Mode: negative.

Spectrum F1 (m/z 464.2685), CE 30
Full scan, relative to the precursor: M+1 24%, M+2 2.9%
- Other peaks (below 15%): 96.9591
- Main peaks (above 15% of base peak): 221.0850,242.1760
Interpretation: Formula candidates: C22H42NO7S- (95% of fragment height). Retention 0.4 min.

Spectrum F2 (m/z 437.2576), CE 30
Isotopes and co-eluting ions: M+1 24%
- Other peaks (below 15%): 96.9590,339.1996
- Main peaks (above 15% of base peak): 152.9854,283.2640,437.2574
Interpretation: Best ion formula, uncertain: C21H41O7S-. Retention 0.5 min.
Annotated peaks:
- 437.2574 precursor
- 339.1996 C19H31O3S- (C2H10O4 lost)
- 283.2640 C18H35O2- (C3H6O5S lost)
- 152.9854 C3H5O5S-

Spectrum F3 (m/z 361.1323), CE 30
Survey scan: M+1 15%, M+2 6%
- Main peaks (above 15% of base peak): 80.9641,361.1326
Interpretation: [M-H]- of C16H26O7S, probably Dicyclohexyl sulfosuccinate, O=C(CC(C(=O)OC1CCCCC1)S(=O)(=O)O)OC1CCCCC1. Retention 0.5 min.
Annotated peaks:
- 361.1326 precursor
- 80.9641 HO3S-
Candidates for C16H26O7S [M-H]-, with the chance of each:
- 89% Dicyclohexyl sulfosuccinate, O=C(CC(C(=O)OC1CCCCC1)S(=O)(=O)O)OC1CCCCC1
- 11% none of these

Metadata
Source: Mus musculus
MS platform: Thermo Q Exactive HF-X Orbitrap
Study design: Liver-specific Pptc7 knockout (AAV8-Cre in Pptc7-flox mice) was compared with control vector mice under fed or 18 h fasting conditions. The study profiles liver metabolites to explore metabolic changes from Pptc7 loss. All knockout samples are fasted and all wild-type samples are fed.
Extract: acetonitrile/methanol/water 4/4/2
Genotype: wild type
Treatment: fed (control)
Material: Liver
Method: HILIC negative mode
Data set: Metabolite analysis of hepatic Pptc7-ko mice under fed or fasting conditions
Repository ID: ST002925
